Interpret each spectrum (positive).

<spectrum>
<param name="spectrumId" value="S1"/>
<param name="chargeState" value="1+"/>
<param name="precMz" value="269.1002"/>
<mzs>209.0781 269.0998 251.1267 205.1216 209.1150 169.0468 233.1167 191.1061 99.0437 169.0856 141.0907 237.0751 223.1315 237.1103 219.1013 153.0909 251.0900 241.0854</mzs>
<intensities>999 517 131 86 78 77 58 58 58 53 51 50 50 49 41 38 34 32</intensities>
<assignment>"C9H14NaO4+ loss of C2H4O2" "precursor" "" "" "" "C6H10NaO4+" "" "" "C5H7O2+" "C9H13O3+" "C8H13O2+" "" "" "" "" "" "" ""</assignment>
</spectrum>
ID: Likely formula C11H18O6 ([M+Na]+, ion C11H18NaO6+). Confidence 0.85. RT 282 s.

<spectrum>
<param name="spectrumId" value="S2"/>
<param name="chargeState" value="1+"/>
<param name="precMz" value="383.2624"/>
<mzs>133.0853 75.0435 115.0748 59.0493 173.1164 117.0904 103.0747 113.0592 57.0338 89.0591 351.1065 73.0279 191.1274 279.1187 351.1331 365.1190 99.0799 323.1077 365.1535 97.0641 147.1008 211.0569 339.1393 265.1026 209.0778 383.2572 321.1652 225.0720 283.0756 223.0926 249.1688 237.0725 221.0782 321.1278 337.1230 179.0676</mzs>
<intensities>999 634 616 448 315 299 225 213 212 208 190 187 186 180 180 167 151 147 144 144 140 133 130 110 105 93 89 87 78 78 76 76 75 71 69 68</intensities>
<assignment>"C6H13O3+" "C3H7O2+" "C6H11O2+" "C3H7O+" "C9H17O3+" "C6H13O2+" "C5H11O2+" "C6H9O2+" "C3H5O+" "C4H9O2+" "" "C3H5O2+" "C9H19O4+" "" "" "" "C6H11O+" "" "" "C6H9O+" "C7H15O3+" "" "" "" "" "" "" "" "" "" "C12H25O5+" "" "" "" "" ""</assignment>
</spectrum>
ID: Likely formula C18H38O8 ([M+H]+, ion C18H39O8+). Confidence 0.87. RT 284 s.

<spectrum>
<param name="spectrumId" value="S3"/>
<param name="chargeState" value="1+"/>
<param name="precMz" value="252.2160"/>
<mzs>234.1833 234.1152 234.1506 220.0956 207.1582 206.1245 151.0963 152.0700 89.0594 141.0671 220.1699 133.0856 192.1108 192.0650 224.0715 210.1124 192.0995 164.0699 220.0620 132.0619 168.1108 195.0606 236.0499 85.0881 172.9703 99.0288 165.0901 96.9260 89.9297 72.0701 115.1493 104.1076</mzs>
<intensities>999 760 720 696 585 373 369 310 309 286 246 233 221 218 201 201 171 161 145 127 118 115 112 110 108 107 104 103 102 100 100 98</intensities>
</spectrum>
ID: Best ion formula, uncertain: C12H30NO4+. RT 286 s.

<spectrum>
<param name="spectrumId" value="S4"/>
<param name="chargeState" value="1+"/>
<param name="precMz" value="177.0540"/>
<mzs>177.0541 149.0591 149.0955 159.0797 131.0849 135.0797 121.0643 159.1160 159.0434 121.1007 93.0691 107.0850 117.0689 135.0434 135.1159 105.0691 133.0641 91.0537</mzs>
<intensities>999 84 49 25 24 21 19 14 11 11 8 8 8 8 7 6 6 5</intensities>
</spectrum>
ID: Ion formula C10H9O3+; adduct and structure open. A better scan would help confirm this. RT 289 s.

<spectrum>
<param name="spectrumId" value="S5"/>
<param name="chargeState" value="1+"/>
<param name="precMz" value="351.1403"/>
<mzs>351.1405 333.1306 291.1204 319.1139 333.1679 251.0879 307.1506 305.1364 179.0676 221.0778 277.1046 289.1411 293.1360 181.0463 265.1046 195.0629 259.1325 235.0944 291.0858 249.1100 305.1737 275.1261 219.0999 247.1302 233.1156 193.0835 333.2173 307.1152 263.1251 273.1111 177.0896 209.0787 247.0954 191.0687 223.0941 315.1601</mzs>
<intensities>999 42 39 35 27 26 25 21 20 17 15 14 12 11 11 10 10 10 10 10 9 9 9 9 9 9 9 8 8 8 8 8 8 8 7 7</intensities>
<assignment>"precursor" "C16H22NaO6+ loss of H2O" "C14H20NaO5+ loss of C2H4O2" "C15H20NaO6+ loss of CH4O" "" "C11H16NaO5+" "C15H24NaO5+ loss of CO2" "C15H22NaO5+ loss of CH2O2" "C8H12NaO3+" "C10H14NaO4+" "C13H18NaO5+ loss of C3H6O2" "C15H22NaO4+ loss of CH2O3" "" "C7H10NaO4+" "C12H18NaO5+ loss of C4H6O2" "C8H12NaO4+" "C16H19O3+ loss of H5NaO4" "C11H16NaO4+" "" "" "" "C16H19O4+ loss of H5NaO3" "C13H15O3+" "C13H20NaO3+" "C14H17O3+" "C9H14NaO3+" "" "" "C13H20NaO4+ loss of C3H4O3" "C16H17O4+ loss of H7NaO3" "C11H13O2+" "C9H14NaO4+" "C14H15O4+" "C11H11O3+" "C10H16NaO4+" ""</assignment>
</spectrum>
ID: Likely formula C16H24O7 ([M+Na]+, ion C16H24NaO7+). Confidence 0.80. RT 291 s.

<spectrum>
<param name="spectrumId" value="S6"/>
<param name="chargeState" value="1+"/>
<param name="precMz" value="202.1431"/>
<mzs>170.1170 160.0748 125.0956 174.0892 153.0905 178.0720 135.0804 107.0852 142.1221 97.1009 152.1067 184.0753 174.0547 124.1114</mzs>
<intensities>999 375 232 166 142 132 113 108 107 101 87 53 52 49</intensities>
<assignment>"C9H16NO2+ loss of CH4O" "" "C8H13O+ loss of C2H7NO2" "" "C9H13O2+ loss of CH7NO" "" "C9H11O+ loss of CH9NO2" "C8H11+ loss of C2H9NO3" "C8H16NO+ loss of C2H4O2" "C7H13+" "C9H14NO+ loss of CH6O2" "" "" "C8H14N+ loss of C2H6O3"</assignment>
</spectrum>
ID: Best ion formula, uncertain: C10H20NO3+. Confidence 0.51. RT 292 s.

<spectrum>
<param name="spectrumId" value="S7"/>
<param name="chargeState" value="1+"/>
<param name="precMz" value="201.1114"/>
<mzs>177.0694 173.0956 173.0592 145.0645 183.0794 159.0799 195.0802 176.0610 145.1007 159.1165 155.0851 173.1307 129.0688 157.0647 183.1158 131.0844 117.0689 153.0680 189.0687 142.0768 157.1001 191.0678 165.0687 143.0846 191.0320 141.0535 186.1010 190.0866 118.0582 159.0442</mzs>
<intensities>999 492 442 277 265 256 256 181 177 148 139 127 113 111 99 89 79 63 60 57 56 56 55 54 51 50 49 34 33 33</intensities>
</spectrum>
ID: No annotation. RT 300 s.

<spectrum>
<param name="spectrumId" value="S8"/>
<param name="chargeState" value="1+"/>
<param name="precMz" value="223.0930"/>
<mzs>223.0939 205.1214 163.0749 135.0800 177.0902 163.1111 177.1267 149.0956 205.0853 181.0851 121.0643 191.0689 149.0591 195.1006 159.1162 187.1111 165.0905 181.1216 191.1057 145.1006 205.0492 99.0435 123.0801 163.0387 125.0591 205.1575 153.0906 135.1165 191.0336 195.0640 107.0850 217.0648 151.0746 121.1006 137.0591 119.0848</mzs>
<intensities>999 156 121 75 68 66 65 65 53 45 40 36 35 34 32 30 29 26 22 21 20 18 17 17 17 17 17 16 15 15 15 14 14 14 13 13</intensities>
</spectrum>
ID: Best ion formula, uncertain: C10H16NaO4+. The call may need more than this one scan. RT 301 s.

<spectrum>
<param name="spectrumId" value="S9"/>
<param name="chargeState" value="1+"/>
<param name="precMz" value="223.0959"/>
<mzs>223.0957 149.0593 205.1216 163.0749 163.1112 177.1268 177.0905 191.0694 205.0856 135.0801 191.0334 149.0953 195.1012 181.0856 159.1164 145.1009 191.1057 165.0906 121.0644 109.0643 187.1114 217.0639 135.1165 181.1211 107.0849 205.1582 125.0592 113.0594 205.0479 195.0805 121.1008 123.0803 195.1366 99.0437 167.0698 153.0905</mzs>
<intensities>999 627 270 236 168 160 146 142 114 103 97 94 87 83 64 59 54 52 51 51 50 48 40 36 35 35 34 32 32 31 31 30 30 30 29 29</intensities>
<assignment>"precursor" "C9H9O2+ loss of C3H6O2" "" "C10H11O2+ loss of C2H4O2" "" "" "C11H13O2+ loss of CH2O2" "C11H11O3+ loss of CH4O" "C12H13O3+ loss of H2O" "C9H11O+ loss of C3H4O3" "" "C10H13O+ loss of C2H2O3" "C11H15O3+ loss of CO" "C10H13O3+ loss of C2H2O" "" "C11H13+ loss of CH2O4" "" "C10H13O2+ loss of C2H2O2" "C8H9O+" "C7H9O+" "" "" "C10H15+ loss of C2O4" "" "C8H11+" "" "C7H9O2+ loss of C5H6O2" "C6H9O2+" "" "" "C9H13+" "C8H11O+" "" "C5H7O2+" "C9H11O3+ loss of C3H4O" "C9H13O2+ loss of C3H2O2"</assignment>
</spectrum>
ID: Likely formula C12H14O4 ([M+H]+, ion C12H15O4+). Confidence 0.77. RT 312 s.

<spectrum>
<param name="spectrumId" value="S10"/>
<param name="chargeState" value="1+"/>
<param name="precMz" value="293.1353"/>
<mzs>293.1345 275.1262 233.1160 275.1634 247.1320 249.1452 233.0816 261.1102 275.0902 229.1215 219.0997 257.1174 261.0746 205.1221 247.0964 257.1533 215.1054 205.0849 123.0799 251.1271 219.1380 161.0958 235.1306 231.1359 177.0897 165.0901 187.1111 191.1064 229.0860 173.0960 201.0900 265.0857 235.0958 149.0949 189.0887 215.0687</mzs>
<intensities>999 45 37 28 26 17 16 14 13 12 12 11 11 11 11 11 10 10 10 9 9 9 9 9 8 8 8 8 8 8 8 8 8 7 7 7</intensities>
<assignment>"precursor" "" "C14H17O3+ loss of H5NaO2" "" "" "C13H22NaO3+ loss of CO2" "" "C13H18NaO4+ loss of CH4O" "" "" "C13H15O3+ loss of CH7NaO2" "" "" "C13H17O2+ loss of CH5NaO3" "" "" "C14H15O2+ loss of H7NaO3" "C12H13O3+ loss of C2H9NaO2" "C8H11O+" "C14H19O4+ loss of H3NaO" "C14H19O2+ loss of H3NaO3" "C11H13O+" "C12H20NaO3+ loss of C2H2O2" "C13H20NaO2+ loss of CH2O3" "C11H13O2+" "C10H13O2+" "C13H15O+" "C12H15O2+" "" "C12H13O+" "C13H13O2+ loss of CH9NaO3" "" "" "C10H13O+" "C10H14NaO2+" ""</assignment>
</spectrum>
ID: Best ion formula, uncertain: C14H22NaO5+. A better scan would help confirm this. Confidence 0.74. RT 315 s.

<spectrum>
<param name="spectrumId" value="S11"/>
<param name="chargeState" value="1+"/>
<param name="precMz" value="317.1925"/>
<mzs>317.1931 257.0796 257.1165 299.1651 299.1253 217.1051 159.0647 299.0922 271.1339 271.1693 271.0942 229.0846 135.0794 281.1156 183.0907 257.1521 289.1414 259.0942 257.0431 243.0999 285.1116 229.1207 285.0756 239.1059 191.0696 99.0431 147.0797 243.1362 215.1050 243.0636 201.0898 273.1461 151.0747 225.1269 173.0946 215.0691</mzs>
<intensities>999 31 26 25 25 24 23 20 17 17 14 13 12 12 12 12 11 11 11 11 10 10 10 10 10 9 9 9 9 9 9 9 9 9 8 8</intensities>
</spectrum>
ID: Ion formula C14H30NaO6+; adduct and structure open. Another ion of the same compound would help confirm this. RT 322 s.

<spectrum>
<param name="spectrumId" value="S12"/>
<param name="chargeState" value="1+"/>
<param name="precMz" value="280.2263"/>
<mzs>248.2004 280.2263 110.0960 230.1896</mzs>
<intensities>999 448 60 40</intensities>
<assignment>"C16H26NO+ loss of CH4O" "precursor" "C7H12N+" "C16H24N+ loss of CH6O2"</assignment>
</spectrum>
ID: Likely formula C17H29NO2 ([M+H]+, ion C17H30NO2+). Confidence 0.76. RT 323 s.

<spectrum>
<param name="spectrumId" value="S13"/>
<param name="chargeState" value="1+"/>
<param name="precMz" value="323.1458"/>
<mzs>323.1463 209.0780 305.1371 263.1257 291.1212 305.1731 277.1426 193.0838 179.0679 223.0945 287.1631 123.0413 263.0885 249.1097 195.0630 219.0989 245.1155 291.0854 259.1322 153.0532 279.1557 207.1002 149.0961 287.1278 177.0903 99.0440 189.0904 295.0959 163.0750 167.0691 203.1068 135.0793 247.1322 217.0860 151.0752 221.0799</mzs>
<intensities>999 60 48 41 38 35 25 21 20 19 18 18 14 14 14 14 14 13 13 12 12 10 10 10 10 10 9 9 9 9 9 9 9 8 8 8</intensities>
<assignment>"precursor" "C9H14NaO4+" "" "" "" "" "" "C9H14NaO3+" "C8H12NaO3+" "C10H16NaO4+" "" "C5H8NaO2+" "C12H16NaO5+ loss of C3H8O" "C12H18NaO4+ loss of C3H6O2" "C8H12NaO4+" "C11H16NaO3+" "C15H17O3+ loss of H7NaO3" "" "" "C8H9O3+" "C14H24NaO4+ loss of CO2" "C12H15O3+" "C10H13O+" "" "C11H13O2+" "C5H7O2+" "C12H13O2+" "" "C10H11O2+" "C9H11O3+" "C13H15O2+" "C9H11O+" "C15H19O3+ loss of H5NaO3" "C13H13O3+" "C9H11O2+" "C12H13O4+"</assignment>
</spectrum>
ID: Likely formula C15H24O6 ([M+Na]+, ion C15H24NaO6+). A better scan would help confirm this. Confidence 0.77. RT 324 s.

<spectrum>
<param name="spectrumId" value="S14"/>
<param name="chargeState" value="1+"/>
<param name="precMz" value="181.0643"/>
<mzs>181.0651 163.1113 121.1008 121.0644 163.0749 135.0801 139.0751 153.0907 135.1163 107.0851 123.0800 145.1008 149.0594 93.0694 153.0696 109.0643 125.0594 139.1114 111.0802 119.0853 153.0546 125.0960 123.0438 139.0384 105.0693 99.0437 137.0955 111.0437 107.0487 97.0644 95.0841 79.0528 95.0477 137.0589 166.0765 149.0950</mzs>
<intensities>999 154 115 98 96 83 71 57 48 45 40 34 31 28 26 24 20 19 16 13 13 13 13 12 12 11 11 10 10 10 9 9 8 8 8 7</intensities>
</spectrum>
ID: Ion formula C13H9O+; adduct and structure open. May be an in-source fragment. RT 326 s.

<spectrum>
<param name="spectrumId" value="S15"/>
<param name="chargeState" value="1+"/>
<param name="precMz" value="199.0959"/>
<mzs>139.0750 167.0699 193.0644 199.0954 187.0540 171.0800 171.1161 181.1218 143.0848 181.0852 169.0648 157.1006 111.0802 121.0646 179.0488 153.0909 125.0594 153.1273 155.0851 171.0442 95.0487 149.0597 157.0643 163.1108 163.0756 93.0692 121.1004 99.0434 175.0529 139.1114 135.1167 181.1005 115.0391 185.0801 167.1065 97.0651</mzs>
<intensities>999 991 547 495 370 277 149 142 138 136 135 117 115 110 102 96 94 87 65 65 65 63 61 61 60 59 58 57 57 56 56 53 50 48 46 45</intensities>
<assignment>"C8H11O2+ loss of C2H4O2" "C9H11O3+ loss of CH4O" "" "precursor" "" "" "" "" "" "C10H13O3+ loss of H2O" "" "" "C7H11O+ loss of C3H4O3" "C8H9O+ loss of C2H6O3" "" "C9H13O2+ loss of CH2O2" "C7H9O2+ loss of C3H6O2" "" "" "" "C6H7O+" "C9H9O2+ loss of CH6O2" "" "" "C10H11O2+ loss of 2 H2O" "C7H9+" "C9H13+ loss of CH2O4" "C5H7O2+" "" "" "" "" "C5H7O3+ loss of C5H8O" "C9H13O4+ loss of CH2" "" "C6H9O+"</assignment>
</spectrum>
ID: Likely formula C10H14O4 ([M+H]+, ion C10H15O4+). Confidence 0.77. RT 327 s.

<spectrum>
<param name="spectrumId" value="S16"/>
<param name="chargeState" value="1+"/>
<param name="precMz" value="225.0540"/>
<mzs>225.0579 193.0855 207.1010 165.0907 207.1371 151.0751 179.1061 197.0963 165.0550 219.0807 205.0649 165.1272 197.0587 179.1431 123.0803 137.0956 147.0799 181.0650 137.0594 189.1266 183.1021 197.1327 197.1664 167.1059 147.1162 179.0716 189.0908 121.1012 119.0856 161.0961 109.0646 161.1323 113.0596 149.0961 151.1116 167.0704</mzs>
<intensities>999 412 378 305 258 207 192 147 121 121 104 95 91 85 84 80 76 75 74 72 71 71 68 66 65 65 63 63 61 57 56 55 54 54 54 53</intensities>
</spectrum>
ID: Mass differences fit CO to 197.0587. Fragments with one fitting formula: 113.0596 C6H9O2+. RT 327 s.

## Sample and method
Source given for the study: environmental samples
Mass spectrometer: LTQ Orbitrap Elite
Study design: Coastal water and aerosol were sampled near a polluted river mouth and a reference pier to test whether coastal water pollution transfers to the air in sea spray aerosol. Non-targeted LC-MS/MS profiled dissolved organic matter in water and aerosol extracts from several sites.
Sample: material: aerosol; method: LC-MS/MS positive mode, LTQ Orbitrap Elite; latitude and longitude as deposited: 32.63 N, 117.14 W; setting: coastal air
Study: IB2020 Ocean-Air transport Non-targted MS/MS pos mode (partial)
